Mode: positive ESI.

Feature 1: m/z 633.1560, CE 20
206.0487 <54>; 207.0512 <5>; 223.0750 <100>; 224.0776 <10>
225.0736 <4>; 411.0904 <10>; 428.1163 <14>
Tentative formulas, best first: C28H29N2O15+, score 0.09. Eluted at 1.7 min.

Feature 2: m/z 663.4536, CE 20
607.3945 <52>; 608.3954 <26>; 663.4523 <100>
Losses from the precursor: C4H8 to 607.3945. Likely Tris(2,4-di-tert-butylphenyl)phosphate, CC(C)(C)c1ccc(OP(=O)(Oc2ccc(C(C)(C)C)cc2C(C)(C)C)Oc2ccc(C(C)(C)C)cc2C(C)(C)C)c(C(C)(C)C)c1 or a close isomer (C42H63O4P, [M+H]+). A better scan would help confirm this. Eluted at 1.7 min.
Ranked candidates for C42H63O4P [M+H]+: Tris(2,4-di-tert-butylphenyl)phosphate, CC(C)(C)c1ccc(OP(=O)(Oc2ccc(C(C)(C)C)cc2C(C)(C)C)Oc2ccc(C(C)(C)C)cc2C(C)(C)C)c(C(C)(C)C)c1, p=0.42; tris[3,5-di(butan-2-yl)phenyl] phosphate, CCC(C)c1cc(OP(=O)(Oc2cc(C(C)CC)cc(C(C)CC)c2)Oc2cc(C(C)CC)cc(C(C)CC)c2)cc(C(C)CC)c1, p=0.07; tris(2,6-ditert-butylphenyl) phosphate, CC(C)(C)c1cccc(C(C)(C)C)c1OP(=O)(Oc1c(C(C)(C)C)cccc1C(C)(C)C)Oc1c(C(C)(C)C)cccc1C(C)(C)C, p=0.05; CC(C)(C)c1cc(OP(=O)(Oc2ccc(C(C)(C)C)cc2C(C)(C)C)Oc2ccc(C(C)(C)C)cc2C(C)(C)C)cc(C(C)(C)C)c1, p=0.03; tris(2,5-ditert-butylphenyl) phosphate, CC(C)(C)c1ccc(C(C)(C)C)c(OP(=O)(Oc2cc(C(C)(C)C)ccc2C(C)(C)C)Oc2cc(C(C)(C)C)ccc2C(C)(C)C)c1, p=0.03; something else, p=0.40

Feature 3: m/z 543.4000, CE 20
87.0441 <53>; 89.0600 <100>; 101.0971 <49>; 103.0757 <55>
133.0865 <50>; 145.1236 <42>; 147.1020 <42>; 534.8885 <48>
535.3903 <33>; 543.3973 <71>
Reads as multiply charged ion. This ion alone may not settle the call. Eluted at 1.8 min.

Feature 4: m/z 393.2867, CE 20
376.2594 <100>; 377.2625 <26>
Losses from the precursor: NH3 to 376.2594. Best ion formula, uncertain: C21H37N4O3+. Eluted at 1.8 min.
Ranked candidates for C21H33N3O3 [M+NH4]+: CC(C)(C)C(=O)Nc1cc(NC(=O)C(C)(C)C)cc(NC(=O)C(C)(C)C)c1, p=0.46; something else, p=0.54

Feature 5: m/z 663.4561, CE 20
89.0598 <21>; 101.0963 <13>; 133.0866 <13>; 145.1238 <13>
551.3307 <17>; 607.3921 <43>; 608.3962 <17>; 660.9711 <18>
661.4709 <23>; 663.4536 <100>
Losses from the precursor: C4H8 to 607.3921. Main product ions: 607.3921 C38H56O4P+, 551.3307 C34H48O4P+, 101.0963 C6H13O+. Best ion formula, uncertain: C42H64O4P+. Eluted at 1.8 min.

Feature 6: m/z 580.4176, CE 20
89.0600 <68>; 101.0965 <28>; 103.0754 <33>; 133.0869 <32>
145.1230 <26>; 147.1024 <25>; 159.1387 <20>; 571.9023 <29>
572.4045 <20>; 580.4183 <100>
Reads as multiply charged ion. This ion alone may not settle the call. Eluted at 1.9 min.

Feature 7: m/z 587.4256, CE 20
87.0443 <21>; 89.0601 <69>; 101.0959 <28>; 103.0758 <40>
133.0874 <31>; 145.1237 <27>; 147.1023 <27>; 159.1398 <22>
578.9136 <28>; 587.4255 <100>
Reads as multiply charged ion. This ion alone may not settle the call. Eluted at 1.9 min.

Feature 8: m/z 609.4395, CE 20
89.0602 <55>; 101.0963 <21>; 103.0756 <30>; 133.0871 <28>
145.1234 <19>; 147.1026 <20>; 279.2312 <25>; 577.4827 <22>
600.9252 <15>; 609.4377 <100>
Reads as multiply charged ion. This ion alone may not settle the call. Eluted at 1.9 min.

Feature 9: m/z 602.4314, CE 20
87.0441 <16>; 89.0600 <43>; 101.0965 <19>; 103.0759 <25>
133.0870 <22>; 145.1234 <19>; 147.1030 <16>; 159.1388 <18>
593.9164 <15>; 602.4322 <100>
Reads as multiply charged ion. This ion alone may not settle the call. Eluted at 1.9 min.

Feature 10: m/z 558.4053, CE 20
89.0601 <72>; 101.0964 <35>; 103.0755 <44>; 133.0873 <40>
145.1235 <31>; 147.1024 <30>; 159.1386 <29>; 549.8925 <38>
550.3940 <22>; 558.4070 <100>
Reads as multiply charged ion. This ion alone may not settle the call. The spectrum may be mixed. Eluted at 1.9 min.

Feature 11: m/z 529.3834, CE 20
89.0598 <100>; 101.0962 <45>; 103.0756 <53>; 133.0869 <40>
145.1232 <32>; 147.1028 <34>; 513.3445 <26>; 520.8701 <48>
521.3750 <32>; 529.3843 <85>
Reads as multiply charged ion. This ion alone may not settle the call. Eluted at 1.9 min.

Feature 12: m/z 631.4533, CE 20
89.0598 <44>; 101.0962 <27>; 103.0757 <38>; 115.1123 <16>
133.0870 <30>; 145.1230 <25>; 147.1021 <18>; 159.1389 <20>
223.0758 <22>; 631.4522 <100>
Reads as multiply charged ion. This ion alone may not settle the call. The spectrum may be mixed. Eluted at 1.9 min.

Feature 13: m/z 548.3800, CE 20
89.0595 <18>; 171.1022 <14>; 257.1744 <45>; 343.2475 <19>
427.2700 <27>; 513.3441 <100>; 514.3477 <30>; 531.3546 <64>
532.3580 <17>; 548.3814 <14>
Losses from the precursor: NH3 to 531.3546, H2O + NH3 to 513.3441. Assigned ions: 531.3546 C28H51O9+, 513.3441 C28H49O8+, 343.2475 C19H35O5+, 257.1744 C14H25O4+. Best ion formula, uncertain: C28H54NO9+. Eluted at 1.9 min.

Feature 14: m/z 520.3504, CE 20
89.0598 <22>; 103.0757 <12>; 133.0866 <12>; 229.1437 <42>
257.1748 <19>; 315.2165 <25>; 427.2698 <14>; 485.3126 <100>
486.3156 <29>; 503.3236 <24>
Losses from the precursor: NH3 to 503.3236, H2O + NH3 to 485.3126. Best ion formula, uncertain: C26H50NO9+. This spectrum alone may not be enough to confirm it. Eluted at 1.9 min.

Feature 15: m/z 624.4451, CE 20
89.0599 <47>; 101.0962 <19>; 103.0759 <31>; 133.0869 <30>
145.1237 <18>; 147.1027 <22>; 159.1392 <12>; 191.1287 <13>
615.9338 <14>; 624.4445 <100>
Reads as multiply charged ion. This ion alone may not settle the call. Eluted at 1.9 min.

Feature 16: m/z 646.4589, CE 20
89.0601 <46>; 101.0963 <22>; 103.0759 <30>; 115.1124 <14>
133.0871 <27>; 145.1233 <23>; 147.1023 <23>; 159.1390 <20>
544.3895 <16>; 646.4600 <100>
Reads as multiply charged ion. This ion alone may not settle the call. Eluted at 1.9 min.

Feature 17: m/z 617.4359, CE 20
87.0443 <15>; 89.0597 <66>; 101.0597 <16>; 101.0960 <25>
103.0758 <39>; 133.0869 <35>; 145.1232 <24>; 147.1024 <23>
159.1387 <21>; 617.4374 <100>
Reads as multiply charged ion. This ion alone may not settle the call. The spectrum may be mixed. Eluted at 1.9 min.

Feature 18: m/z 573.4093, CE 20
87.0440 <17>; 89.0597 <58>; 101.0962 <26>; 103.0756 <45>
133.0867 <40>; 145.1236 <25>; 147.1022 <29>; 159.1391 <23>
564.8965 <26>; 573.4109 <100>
Reads as multiply charged ion. This ion alone may not settle the call. The spectrum may be mixed. Eluted at 1.9 min.

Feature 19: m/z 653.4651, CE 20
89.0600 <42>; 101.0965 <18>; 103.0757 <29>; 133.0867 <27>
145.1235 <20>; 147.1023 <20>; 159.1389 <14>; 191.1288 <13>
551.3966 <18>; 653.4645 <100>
Reads as multiply charged ion. This ion alone may not settle the call. Eluted at 1.9 min.

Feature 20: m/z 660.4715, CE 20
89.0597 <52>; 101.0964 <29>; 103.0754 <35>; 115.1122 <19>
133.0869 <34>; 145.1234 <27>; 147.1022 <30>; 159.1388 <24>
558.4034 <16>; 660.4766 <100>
Reads as multiply charged ion. This ion alone may not settle the call. Eluted at 1.9 min.

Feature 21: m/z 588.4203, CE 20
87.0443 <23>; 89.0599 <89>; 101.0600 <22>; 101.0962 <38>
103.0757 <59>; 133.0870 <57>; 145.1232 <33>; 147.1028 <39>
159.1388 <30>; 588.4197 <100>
Reads as multiply charged ion. This ion alone may not settle the call. The spectrum may be mixed. Eluted at 1.9 min.

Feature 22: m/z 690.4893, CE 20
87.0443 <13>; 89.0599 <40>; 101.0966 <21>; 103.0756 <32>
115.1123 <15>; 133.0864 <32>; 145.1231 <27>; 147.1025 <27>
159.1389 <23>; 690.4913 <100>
Reads as multiply charged ion. This ion alone may not settle the call. The spectrum may be mixed. Eluted at 1.9 min.

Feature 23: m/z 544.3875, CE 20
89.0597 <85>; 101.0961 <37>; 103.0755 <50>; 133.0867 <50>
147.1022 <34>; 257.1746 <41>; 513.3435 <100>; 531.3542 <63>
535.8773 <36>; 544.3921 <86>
Reads as multiply charged ion. This ion alone may not settle the call. Eluted at 1.9 min.

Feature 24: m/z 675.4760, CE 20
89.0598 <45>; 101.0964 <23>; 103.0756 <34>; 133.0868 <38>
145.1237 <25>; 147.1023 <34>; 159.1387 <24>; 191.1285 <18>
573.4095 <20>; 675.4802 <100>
Reads as multiply charged ion. This ion alone may not settle the call. The spectrum may be mixed. Eluted at 1.9 min.

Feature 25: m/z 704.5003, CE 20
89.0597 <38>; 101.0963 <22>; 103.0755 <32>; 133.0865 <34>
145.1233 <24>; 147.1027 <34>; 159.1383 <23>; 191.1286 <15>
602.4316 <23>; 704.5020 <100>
Reads as multiply charged ion. This ion alone may not settle the call. The spectrum may be mixed. Eluted at 2.0 min.

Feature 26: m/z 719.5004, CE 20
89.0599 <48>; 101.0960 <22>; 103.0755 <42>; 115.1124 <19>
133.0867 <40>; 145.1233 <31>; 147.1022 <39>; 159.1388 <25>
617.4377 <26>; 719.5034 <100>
Reads as multiply charged ion. This ion alone may not settle the call. The spectrum may be mixed. Eluted at 2.0 min.

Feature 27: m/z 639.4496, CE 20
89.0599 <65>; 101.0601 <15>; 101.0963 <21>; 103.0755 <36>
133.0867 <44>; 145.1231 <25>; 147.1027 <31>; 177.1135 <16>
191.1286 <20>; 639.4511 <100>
Reads as multiply charged ion. This ion alone may not settle the call. The spectrum may be mixed. Eluted at 2.0 min.

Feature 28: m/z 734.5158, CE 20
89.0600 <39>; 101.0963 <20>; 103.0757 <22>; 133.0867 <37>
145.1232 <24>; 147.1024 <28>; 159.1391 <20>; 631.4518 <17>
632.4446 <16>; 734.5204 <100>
Fragments with one fitting formula: 89.0600 C4H9O2+. Tentative formulas, best first: C42H72NO9+, score 0.10. The spectrum may be mixed. Eluted at 2.0 min.

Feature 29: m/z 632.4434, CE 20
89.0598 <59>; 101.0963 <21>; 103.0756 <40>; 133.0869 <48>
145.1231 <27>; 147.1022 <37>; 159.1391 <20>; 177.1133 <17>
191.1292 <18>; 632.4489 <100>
Fragments with one fitting formula: 89.0598 C4H9O2+. The spectrum may be mixed. Eluted at 2.0 min.

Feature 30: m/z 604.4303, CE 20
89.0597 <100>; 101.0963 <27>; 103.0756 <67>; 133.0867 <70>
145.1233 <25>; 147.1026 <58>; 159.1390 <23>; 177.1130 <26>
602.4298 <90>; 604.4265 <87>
Likely formula C28H58O12 ([M+NH4]+, ion C28H62NO12+). A better scan would help confirm this. Eluted at 2.0 min.

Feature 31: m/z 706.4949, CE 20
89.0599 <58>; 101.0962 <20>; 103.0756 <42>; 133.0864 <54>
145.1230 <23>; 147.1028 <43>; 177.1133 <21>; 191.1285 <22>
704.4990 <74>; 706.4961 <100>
Fragments: 147.1028 C7H15O3+, 133.0864 C6H13O3+, 103.0756 C5H11O2+, 89.0599 C4H9O2+. Best ion formula, uncertain: C33H72NO14+. Eluted at 2.0 min.

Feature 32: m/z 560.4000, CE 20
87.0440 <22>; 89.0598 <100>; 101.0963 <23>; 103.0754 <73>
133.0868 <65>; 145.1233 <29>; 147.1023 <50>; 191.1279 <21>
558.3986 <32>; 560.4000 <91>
Likely formula C26H54O11 ([M+NH4]+, ion C26H58NO11+). A better scan would help confirm this. Eluted at 2.0 min.

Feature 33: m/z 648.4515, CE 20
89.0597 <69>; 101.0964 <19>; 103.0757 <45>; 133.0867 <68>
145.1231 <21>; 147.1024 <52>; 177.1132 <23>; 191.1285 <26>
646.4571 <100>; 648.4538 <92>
Fragments with one fitting formula: 89.0597 C4H9O2+. Eluted at 2.0 min.

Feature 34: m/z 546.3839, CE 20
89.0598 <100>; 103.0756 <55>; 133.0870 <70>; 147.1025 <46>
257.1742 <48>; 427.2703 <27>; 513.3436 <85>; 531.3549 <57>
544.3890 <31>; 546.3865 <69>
Likely formula C25H52O11 ([M+NH4]+, ion C25H56NO11+). Likely class: Organooxygen compounds. A better scan would help confirm this. Eluted at 2.0 min.

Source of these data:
Species: Homo sapiens
Acquired on: Bruker Impact II QqTOF
Material: serum
Method: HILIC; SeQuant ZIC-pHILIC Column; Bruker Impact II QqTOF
Clinical group: compensated NAFLD-related cirrhosis
Run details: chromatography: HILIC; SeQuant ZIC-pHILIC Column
Study: Cirrhosis-related metabolomics study
